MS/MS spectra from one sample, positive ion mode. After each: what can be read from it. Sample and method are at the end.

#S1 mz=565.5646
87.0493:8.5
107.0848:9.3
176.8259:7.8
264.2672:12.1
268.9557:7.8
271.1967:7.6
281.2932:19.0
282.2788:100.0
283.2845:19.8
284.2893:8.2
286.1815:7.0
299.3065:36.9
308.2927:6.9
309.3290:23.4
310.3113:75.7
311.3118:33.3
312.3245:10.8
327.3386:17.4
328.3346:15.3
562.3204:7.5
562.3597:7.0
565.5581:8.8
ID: [M+H]+ of C36H72N2O2; probably N-[2-(hexadecanoylamino)ethyl]octadecanamide, CCCCCCCCCCCCCCCCCC(=O)NCCNC(=O)CCCCCCCCCCCCCCC or a near isomer. Likely class: Fatty Acyls. Confidence 0.74. Retention time: 10.9 min.
Candidates for C36H72N2O2 [M+H]+, with the chance of each: N-[2-(hexadecanoylamino)ethyl]octadecanamide, CCCCCCCCCCCCCCCCCC(=O)NCCNC(=O)CCCCCCCCCCCCCCC, p=74%; something else, p=26%
Peak assignments: 107.0848 = C8H11+; 264.2672 = C18H34N+; 281.2932 = C18H37N2+; 282.2788 = C18H36NO+; 299.3065 = C18H39N2O+; 308.2927 = C20H38NO+; 309.3290 = C20H41N2+; 310.3113 = C20H40NO+; 312.3245 = C20H42NO+; 327.3386 = C20H43N2O+

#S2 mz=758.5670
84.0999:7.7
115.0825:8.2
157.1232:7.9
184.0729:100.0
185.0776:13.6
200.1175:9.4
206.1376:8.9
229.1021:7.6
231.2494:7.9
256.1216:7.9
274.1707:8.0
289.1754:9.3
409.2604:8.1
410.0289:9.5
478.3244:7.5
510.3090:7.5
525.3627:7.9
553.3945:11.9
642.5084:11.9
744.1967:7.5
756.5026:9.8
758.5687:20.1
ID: C42H81NO8P+; most likely C42H80NO8P as [M+H]+. No structure assigned. Confidence 0.90. Retention time: 10.9 min.
Peak assignments: 157.1232 = C9H17O2+; 184.0729 = C5H15NO4P+; 206.1376 = C9H20NO4+; 229.1021 = C18H13+; 758.5687 = C42H81NO8P+ precursor

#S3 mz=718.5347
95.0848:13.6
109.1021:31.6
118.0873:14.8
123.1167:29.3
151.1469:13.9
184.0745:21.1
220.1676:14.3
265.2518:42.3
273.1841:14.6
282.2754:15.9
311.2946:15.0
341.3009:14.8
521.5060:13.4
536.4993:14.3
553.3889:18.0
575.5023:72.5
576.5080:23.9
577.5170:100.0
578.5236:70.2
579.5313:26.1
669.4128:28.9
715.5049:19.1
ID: Tentative composition C39H77NO8P+. Likely class: Glycerophospholipids. Confidence 0.90. Retention time: 11.0 min.
Peak assignments: 95.0848 = C7H11+; 109.1021 = C8H13+; 118.0873 = C5H12NO2+; 123.1167 = C9H15+; 151.1469 = C11H19+; 265.2518 = C18H33O+; 273.1841 = C18H25O2+; 311.2946 = C20H39O2+; 521.5060 = C38H65+; 553.3889 = C28H58O8P+; 575.5023 = C37H67O4+; 577.5170 = C37H69O4+; 578.5236 = C33H73NO4P+

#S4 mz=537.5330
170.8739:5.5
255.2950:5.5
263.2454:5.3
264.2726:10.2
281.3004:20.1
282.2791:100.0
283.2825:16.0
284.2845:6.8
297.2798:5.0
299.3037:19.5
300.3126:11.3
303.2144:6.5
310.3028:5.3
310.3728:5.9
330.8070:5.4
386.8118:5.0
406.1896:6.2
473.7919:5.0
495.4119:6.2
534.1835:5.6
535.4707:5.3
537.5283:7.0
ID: C34H69N2O2+; most likely C34H68N2O2 as [M+H]+. No structure assigned. This scan alone may not settle the call. Confidence 0.75. Retention time: 11.0 min.
Candidates for C34H68N2O2 [M+H]+, with the chance of each: N-[2-(hexadecanoylamino)ethyl]hexadecanamide, CCCCCCCCCCCCCCCC(=O)NCCNC(=O)CCCCCCCCCCCCCCC, p=23%; 2-hexyl-N-[2-(2-hexyldecanoylamino)ethyl]decanamide, CCCCCCCCC(CCCCCC)C(=O)NCCNC(=O)C(CCCCCC)CCCCCCCC, p=3%; something else, p=74%
Peak assignments: 282.2791 = C18H36NO+; 297.2798 = C19H37O2+; 299.3037 = C18H39N2O+

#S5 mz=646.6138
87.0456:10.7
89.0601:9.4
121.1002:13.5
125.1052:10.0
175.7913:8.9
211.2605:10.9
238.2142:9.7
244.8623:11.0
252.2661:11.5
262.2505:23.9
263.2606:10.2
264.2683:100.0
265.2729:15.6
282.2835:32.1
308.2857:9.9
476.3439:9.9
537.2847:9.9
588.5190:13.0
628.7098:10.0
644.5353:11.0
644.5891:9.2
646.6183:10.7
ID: C42H80NO3+; most likely C42H79NO3 as [M+H]+. No structure assigned. Retention time: 11.1 min.

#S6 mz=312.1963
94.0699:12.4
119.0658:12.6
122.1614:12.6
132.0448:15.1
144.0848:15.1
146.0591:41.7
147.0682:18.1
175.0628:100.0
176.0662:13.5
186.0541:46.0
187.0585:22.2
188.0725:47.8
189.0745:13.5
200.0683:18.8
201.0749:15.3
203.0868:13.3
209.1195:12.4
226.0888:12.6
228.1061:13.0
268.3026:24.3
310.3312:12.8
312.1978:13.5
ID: Tentative composition C20H26NO2+. Some main peaks are unassigned, so the spectrum may be mixed. Retention time: 11.2 min.

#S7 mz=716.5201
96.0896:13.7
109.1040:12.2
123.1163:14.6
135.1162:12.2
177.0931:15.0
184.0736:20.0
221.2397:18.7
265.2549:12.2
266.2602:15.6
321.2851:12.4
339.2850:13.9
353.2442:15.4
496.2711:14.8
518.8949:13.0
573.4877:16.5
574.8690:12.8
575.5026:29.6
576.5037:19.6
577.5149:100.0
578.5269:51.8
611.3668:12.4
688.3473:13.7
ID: Tentative composition C39H75NO8P+. Retention time: 11.3 min.

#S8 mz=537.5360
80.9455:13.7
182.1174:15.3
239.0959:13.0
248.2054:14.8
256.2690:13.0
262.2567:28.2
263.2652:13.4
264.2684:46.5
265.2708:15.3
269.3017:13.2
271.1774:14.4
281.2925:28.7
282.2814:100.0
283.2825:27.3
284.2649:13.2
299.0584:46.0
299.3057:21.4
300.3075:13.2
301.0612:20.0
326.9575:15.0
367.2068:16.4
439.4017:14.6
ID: Tentative composition C34H69N2O2+. Some main peaks are unassigned, so the spectrum may be mixed. Retention time: 11.5 min.

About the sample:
Organism listed for the study: Homo sapiens
Instrument: maXis
Preparation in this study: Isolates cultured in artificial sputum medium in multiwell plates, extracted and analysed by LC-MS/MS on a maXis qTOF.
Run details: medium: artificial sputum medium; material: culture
Title: CF Strains ASM Media
